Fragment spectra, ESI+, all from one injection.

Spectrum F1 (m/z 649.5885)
strong (>30%): 649.5907 [C45H77O2+ precursor]
medium (5-30%): 95.0851 [C7H11+] 109.1009 [C8H13+] 123.1166 [C9H15+] 319.2624 [C21H35O2+] 321.2783 [C21H37O2+] 327.3043 [C24H39+] 333.2780 [C22H37O2+] 341.3194 [C25H41+] 347.2939 [C23H39O2+] 361.3095 [C24H41O2+] 373.3095 [C25H41O2+] 387.3250 [C26H43O2+] 441.3719 [C30H49O2+]
-> Best ion formula, uncertain: C45H77O2+. Confidence 0.77. Eluted at 28.4 min.

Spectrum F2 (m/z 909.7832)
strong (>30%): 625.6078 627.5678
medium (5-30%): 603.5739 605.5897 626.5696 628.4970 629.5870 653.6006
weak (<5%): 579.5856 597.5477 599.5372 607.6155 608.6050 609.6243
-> Composition C57H106NaO6+; not identified further. A better scan would help confirm this. Eluted at 28.6 min.

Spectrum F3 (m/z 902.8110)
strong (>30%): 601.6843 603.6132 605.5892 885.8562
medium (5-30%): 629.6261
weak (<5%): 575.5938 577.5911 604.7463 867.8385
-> Best ion formula, uncertain: C57H108NO6+. Eluted at 28.1 min.

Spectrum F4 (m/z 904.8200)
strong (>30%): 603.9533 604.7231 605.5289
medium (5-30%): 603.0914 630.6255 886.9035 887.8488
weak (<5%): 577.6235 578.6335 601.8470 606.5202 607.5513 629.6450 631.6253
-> Best ion formula, uncertain: C57H108NO6+. The selected precursor is its M+2 isotope peak. Eluted at 28.0 min.

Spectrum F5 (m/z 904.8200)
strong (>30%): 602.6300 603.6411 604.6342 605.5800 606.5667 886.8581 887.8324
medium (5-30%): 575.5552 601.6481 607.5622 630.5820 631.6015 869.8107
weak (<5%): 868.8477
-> Best ion formula, uncertain: C57H108NO6+. The selected precursor is its M+2 isotope peak. Eluted at 28.1 min.

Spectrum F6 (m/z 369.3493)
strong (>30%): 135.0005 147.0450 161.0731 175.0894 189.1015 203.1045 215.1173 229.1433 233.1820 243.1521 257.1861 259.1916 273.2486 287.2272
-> Composition C27H45+; not identified further. A better scan would help confirm this. Some main peaks are unassigned, so the spectrum may be mixed. Eluted at 27.8 min.

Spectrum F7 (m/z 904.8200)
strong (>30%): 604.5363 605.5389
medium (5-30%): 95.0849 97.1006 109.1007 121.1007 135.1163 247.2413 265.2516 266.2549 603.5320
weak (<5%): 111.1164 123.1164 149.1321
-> Composition C57H108NO6+; not identified further. The selected precursor is its M+2 isotope peak. Eluted at 28.0 min.

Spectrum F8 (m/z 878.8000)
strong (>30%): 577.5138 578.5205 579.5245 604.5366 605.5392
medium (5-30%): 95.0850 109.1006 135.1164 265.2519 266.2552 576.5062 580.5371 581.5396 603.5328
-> Best ion formula, uncertain: C55H106NO6+. The selected precursor is its M+2 isotope peak. Eluted at 28.1 min.

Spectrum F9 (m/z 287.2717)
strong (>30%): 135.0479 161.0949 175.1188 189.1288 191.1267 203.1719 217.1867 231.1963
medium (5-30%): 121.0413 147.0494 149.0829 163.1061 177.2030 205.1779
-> Composition C21H35+; not identified further. A better scan would help confirm this. Some main peaks are unassigned, so the spectrum may be mixed. Eluted at 28.3 min.

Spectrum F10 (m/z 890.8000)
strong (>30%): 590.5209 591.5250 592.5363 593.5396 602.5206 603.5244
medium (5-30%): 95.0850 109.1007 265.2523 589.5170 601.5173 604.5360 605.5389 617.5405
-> Composition C56H106NO6+; not identified further. The selected precursor is its M+2 isotope peak. Eluted at 27.8 min.

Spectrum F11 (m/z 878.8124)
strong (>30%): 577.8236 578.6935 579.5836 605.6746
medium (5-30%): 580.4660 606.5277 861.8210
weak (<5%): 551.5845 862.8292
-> Best ion formula, uncertain: C55H108NO6+. Some main peaks are unassigned, so the spectrum may be mixed. Eluted at 28.4 min.

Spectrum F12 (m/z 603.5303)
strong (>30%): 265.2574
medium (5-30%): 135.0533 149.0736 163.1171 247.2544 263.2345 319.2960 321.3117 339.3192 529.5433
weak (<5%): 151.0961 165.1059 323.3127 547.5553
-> Composition C39H71O4+; not identified further. A better scan would help confirm this. Some main peaks are unassigned, so the spectrum may be mixed. Eluted at 28.0 min.

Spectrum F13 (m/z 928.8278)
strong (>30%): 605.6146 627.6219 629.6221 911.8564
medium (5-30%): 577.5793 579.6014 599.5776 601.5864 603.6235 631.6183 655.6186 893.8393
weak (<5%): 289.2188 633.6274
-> Best ion formula, uncertain: C59H110NO6+. Eluted at 28.2 min.

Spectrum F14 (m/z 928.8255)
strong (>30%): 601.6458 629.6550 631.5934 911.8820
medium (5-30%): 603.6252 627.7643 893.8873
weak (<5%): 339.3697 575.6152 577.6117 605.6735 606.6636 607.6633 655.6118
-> Best ion formula, uncertain: C59H110NO6+. A better scan would help confirm this. Eluted at 28.0 min.

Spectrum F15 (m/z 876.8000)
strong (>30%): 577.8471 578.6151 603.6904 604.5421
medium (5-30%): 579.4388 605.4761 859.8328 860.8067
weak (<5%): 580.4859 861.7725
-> Best ion formula, uncertain: C55H106NO6+. A better scan would help confirm this. Eluted at 27.9 min.

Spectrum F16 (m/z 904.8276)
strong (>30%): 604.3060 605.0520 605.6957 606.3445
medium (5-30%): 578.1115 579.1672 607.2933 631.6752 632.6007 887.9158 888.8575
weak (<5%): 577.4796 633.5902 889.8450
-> Best ion formula, uncertain: C57H110NO6+. A better scan would help confirm this. Some main peaks are unassigned, so the spectrum may be mixed. Eluted at 28.4 min.

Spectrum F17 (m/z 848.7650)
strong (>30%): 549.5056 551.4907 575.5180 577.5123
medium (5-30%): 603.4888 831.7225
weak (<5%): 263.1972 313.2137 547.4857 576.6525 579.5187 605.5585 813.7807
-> Composition C53H102NO6+; not identified further. Some main peaks are unassigned, so the spectrum may be mixed. Eluted at 27.8 min.

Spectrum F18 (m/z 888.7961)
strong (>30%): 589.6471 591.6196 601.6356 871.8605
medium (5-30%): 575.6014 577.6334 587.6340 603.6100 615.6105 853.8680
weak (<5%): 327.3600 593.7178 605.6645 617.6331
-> Best ion formula, uncertain: C56H106NO6+. Eluted at 27.9 min.

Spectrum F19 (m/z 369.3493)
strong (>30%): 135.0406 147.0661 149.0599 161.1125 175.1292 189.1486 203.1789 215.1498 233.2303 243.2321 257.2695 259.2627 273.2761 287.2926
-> Composition C27H45+; not identified further. A better scan would help confirm this. Some main peaks are unassigned, so the spectrum may be mixed. Eluted at 28.4 min.

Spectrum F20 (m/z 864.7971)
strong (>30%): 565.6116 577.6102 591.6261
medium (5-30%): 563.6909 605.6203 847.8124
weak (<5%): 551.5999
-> Composition C54H106NO6+; not identified further. A better scan would help confirm this. Eluted at 28.1 min.

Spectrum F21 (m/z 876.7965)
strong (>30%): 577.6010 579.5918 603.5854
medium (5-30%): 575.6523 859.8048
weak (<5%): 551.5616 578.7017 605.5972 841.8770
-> Composition C55H106NO6+; not identified further. A better scan would help confirm this. Eluted at 28.2 min.

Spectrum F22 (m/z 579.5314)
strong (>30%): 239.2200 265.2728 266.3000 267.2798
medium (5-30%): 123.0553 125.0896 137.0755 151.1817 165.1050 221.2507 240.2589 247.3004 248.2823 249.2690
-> Composition C37H71O4+; not identified further. A better scan would help confirm this. Eluted at 28.5 min.

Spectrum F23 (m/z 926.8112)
strong (>30%): 605.5486 [C39H73O4+] 909.7543
medium (5-30%): 287.1663 603.6390 625.5239 627.5046
weak (<5%): 269.1817 339.2643 341.2820 579.5944 653.5197 891.7700
-> Composition C59H108NO6+; not identified further. A better scan would help confirm this. Confidence 0.97. Eluted at 27.9 min.

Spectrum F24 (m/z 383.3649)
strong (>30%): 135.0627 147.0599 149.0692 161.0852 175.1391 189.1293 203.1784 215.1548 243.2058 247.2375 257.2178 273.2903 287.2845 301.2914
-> Composition C28H47+; not identified further. A better scan would help confirm this. Some main peaks are unassigned, so the spectrum may be mixed. Eluted at 28.5 min.

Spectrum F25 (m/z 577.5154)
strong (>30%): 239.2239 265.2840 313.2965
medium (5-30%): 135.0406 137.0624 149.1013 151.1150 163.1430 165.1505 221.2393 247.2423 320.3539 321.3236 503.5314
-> Best ion formula, uncertain: C37H69O4+. Eluted at 28.1 min.

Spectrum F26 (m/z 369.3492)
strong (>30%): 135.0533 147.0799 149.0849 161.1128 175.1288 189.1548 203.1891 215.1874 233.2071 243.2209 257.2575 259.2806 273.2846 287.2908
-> Composition C27H45+; not identified further. A better scan would help confirm this. Some main peaks are unassigned, so the spectrum may be mixed. Eluted at 28.3 min.

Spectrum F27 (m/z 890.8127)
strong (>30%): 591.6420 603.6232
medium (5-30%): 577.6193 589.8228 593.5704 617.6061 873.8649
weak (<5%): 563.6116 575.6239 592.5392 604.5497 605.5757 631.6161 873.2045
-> Composition C56H108NO6+; not identified further. A better scan would help confirm this. Eluted at 28.1 min.

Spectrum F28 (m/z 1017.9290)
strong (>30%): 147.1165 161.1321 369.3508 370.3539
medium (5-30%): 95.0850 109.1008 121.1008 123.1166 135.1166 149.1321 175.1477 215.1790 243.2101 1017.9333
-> Fragments with one fitting formula: 161.1321 C12H17+, 149.1321 C11H17+, 147.1165 C11H15+, 135.1166 C10H15+, 123.1166 C9H15+, 121.1008 C9H13+, 109.1008 C8H13+, 95.0850 C7H11+. No confident formula. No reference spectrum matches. Eluted at 28.3 min.

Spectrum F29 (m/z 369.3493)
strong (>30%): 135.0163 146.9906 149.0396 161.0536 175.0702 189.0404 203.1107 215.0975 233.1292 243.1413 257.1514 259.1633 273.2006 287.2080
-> Composition C27H45+; not identified further. A better scan would help confirm this. Some main peaks are unassigned, so the spectrum may be mixed. Eluted at 28.1 min.

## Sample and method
Source: Homo sapiens
Instrument: LTQ Velos ETD
Sample metadata: clinical group: undiagnosed disease network participant (proband or relative); material: blood plasma; method: LC-MS/MS lipidomics, positive mode
Project: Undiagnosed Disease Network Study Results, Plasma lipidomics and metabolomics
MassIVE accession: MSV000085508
